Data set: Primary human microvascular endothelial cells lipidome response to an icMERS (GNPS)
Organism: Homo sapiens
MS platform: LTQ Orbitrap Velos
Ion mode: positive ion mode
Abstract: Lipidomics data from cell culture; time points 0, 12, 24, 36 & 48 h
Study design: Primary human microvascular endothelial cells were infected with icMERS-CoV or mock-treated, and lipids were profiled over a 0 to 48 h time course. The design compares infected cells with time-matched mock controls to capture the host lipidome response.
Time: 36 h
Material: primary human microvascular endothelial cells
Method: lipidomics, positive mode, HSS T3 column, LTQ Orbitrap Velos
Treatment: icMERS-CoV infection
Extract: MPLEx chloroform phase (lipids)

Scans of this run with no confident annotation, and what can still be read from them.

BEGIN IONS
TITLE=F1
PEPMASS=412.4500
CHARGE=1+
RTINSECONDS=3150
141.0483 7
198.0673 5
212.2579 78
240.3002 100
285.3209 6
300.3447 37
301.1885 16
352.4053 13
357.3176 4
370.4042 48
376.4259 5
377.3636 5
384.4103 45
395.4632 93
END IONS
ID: Tentative composition C27H58NO+. This scan alone may not settle the call. Much of the strong signal is not assigned to this ion.

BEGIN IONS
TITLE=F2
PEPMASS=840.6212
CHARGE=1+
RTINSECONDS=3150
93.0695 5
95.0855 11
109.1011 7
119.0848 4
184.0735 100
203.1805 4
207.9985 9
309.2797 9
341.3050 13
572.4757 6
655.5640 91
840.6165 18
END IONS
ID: Fragments with one fitting formula: 109.1011 C8H13+, 95.0855 C7H11+, 93.0695 C7H9+.

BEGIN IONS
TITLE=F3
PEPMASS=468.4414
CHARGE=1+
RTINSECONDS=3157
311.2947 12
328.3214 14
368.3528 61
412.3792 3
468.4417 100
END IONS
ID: [M+H]+ of C29H57NO3; a weak lead is CCCCCCCCCCCCCCCCCC(=O)OCCN1C(C)(C)CC(O)CC1(C)C or something close to it. Likely class: Fatty Acyls. (p = 0.60).
Peak formulas, by exact mass: 468.4417 C29H58NO3+ precursor; 412.3792 C25H50NO3+ (C4H8 lost); 368.3528 C23H46NO2+ (C6H12O lost); 328.3214 C20H42NO2+ (C9H16O lost); 311.2947 C20H39O2+ (C9H19NO lost)
Ranked candidates for C29H57NO3 [M+H]+: CCCCCCCCCCCCCCCCCC(=O)OCCN1C(C)(C)CC(O)CC1(C)C 0.60; none of these 0.40

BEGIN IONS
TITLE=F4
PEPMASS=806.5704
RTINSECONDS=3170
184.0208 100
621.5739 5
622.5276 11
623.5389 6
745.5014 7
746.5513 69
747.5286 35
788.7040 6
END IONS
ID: Tentative composition C46H81NO8P+. This scan alone may not settle the call.

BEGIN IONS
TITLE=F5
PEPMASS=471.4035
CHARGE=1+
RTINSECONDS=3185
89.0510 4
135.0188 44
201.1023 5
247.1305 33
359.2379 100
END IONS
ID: The ion is C28H55O5+. This scan alone may not settle the call. Much of the strong signal is not assigned to this ion.

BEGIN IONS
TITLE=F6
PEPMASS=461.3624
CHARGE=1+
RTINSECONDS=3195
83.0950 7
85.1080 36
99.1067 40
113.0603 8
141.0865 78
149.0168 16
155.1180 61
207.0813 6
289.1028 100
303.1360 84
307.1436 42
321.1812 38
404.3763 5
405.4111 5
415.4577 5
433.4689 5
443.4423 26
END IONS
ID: The ion is C29H49O4+. This scan alone may not settle the call. Much of the strong signal is not assigned to this ion.

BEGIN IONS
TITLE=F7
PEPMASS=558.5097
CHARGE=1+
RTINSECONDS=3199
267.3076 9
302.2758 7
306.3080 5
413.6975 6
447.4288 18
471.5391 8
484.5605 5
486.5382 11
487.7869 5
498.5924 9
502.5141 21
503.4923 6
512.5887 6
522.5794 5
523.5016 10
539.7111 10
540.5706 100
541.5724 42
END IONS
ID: Tentative composition C33H68NO5+. This scan alone may not settle the call.

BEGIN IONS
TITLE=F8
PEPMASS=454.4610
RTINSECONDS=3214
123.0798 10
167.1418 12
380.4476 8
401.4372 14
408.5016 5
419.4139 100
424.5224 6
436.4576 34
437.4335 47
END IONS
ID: The ion is C29H60NO2+.

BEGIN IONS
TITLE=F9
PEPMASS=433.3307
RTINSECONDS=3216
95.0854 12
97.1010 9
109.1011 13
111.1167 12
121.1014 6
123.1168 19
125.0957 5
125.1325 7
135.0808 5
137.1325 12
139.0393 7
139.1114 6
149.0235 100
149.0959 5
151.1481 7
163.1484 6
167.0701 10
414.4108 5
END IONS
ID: C27H45O4+; most likely C27H44O4 as [M+H]+. No structure assigned. Likely class: Benzene and substituted derivatives. (p = 0.82).
Peak formulas, by exact mass: 167.0701 C9H11O3+; 163.1484 C12H19+; 151.1481 C11H19+; 149.0959 C10H13O+; 149.0235 C8H5O3+; 139.1114 C9H15O+; 139.0393 C7H7O3+; 137.1325 C10H17+; 135.0808 C9H11O+; 125.1325 C9H17+; 125.0957 C8H13O+; 123.1168 C9H15+; 121.1014 C9H13+; 111.1167 C8H15+; 109.1011 C8H13+; 97.1010 C7H13+; 95.0854 C7H11+

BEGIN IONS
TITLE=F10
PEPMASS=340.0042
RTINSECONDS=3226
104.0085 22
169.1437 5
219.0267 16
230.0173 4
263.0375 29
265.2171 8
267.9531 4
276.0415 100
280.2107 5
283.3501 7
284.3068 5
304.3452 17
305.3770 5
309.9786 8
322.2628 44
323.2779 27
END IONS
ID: Tentative composition C14H11ClNO5S+. This scan alone may not settle the call. (p = 0.74).
Peak formulas, by exact mass: 276.0415 C14H11ClNO3+ (O2S lost); 263.0375 C13H11O4S+ (CClNO lost)

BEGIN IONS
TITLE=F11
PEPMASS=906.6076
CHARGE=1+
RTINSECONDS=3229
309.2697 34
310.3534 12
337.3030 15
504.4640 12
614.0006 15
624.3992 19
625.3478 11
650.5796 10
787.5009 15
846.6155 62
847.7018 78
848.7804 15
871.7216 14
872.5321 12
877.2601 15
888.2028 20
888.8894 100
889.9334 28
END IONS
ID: Tentative composition C47H89NO13P+. This scan alone may not settle the call. Much of the strong signal is not assigned to this ion.

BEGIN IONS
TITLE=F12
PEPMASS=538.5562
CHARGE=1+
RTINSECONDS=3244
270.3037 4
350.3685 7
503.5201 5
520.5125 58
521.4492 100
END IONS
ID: Tentative composition C35H72NO2+. This scan alone may not settle the call.

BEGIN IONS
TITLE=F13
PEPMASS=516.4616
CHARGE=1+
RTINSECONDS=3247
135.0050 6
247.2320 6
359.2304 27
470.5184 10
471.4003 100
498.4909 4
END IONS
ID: Tentative composition C30H62NO5+. This scan alone may not settle the call.

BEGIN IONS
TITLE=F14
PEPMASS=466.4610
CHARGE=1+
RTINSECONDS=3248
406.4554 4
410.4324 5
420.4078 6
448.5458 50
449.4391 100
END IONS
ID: Tentative composition C30H60NO2+.

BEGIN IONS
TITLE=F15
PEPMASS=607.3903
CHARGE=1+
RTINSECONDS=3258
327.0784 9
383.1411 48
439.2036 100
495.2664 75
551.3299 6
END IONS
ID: C38H56O4P+; most likely C38H55O4P as [M+H]+. No structure assigned. Likely class: Organic phosphoric acids and derivatives. (p = 0.87).
Peak formulas, by exact mass: 551.3299 C34H48O4P+ (C4H8 lost); 495.2664 C30H40O4P+ (C8H16 lost); 439.2036 C26H32O4P+ (C12H24 lost); 383.1411 C22H24O4P+; 327.0784 C18H16O4P+
Ranked candidates for C38H55O4P [M+H]+: CC(C)(C)c1ccc(OP(=O)(Oc2ccc(C(C)(C)C)cc2C(C)(C)C)Oc2ccc(C(C)(C)C)cc2C(C)(C)C)cc1 (in silico) 0.16; (2-tert-butylphenyl) bis(2,4-ditert-butylphenyl) phosphate, CC(C)(C)c1ccc(OP(=O)(Oc2ccccc2C(C)(C)C)Oc2ccc(C(C)(C)C)cc2C(C)(C)C)c(C(C)(C)C)c1 0.04; none of these 0.80

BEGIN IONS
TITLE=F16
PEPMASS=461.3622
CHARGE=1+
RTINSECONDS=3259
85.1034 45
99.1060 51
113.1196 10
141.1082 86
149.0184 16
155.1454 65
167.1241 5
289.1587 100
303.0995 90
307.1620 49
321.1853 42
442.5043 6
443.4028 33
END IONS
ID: The ion is C29H49O4+. This scan alone may not settle the call. Much of the strong signal is not assigned to this ion.

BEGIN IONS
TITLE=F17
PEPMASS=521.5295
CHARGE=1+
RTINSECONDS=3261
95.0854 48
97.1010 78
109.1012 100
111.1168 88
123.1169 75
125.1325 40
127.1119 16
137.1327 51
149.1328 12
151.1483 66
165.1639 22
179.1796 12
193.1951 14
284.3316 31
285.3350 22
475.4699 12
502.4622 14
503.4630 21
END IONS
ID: Tentative composition C35H69O2+. This scan alone may not settle the call. (p = 0.70).
Peak formulas, by exact mass: 193.1951 C14H25+; 179.1796 C13H23+; 165.1639 C12H21+; 151.1483 C11H19+; 149.1328 C11H17+; 137.1327 C10H17+; 127.1119 C8H15O+; 125.1325 C9H17+; 123.1169 C9H15+; 111.1168 C8H15+; 109.1012 C8H13+; 97.1010 C7H13+; 95.0854 C7H11+

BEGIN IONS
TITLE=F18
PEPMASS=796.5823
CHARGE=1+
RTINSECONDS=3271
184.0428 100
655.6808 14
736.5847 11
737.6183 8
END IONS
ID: Tentative composition C45H83NO8P+. This scan alone may not settle the call. (p = 0.69)

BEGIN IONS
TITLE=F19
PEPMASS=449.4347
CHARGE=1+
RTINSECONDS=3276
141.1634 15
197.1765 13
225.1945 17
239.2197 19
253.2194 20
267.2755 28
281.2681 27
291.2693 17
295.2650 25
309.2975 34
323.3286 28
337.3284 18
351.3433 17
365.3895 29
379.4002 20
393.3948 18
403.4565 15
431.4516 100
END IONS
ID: Tentative composition C30H57O2+. This scan alone may not settle the call. Much of the strong signal is not assigned to this ion.

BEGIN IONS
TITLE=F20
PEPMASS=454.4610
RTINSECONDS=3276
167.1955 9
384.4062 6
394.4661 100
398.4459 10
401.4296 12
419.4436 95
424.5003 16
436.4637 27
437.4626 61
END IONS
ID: The ion is C29H60NO2+. This scan alone may not settle the call. Much of the strong signal is not assigned to this ion.

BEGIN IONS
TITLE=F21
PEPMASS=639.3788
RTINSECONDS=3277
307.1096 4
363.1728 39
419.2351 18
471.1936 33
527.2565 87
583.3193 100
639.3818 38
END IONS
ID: Ranked ion formulas (unconfirmed): C38H56O6P+ 0.28.

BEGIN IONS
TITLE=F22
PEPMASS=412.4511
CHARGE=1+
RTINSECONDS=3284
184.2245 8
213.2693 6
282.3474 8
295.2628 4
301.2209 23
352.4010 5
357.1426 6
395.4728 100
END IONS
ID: The ion is C27H58NO+. This scan alone may not settle the call. Much of the strong signal is not assigned to this ion.

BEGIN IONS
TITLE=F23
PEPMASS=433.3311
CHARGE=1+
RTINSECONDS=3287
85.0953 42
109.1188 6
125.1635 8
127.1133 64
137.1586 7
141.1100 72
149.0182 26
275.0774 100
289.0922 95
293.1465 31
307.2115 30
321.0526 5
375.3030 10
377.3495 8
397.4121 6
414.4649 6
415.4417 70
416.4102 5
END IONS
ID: The ion is C27H45O4+. This scan alone may not settle the call. Much of the strong signal is not assigned to this ion.

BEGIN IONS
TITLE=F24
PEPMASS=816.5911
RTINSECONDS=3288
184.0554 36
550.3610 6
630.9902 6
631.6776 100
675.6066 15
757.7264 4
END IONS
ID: Tentative composition C46H84NNaO7P+. This ion alone may not settle the call. Much of the strong signal is not assigned to this ion.

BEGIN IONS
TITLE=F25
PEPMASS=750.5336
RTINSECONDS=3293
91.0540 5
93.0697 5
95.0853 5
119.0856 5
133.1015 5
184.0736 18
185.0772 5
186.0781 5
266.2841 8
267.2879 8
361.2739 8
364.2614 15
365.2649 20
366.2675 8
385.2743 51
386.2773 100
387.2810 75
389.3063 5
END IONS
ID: Fragments with one fitting formula: 133.1015 C10H13+, 93.0697 C7H9+, 91.0540 C7H7+.
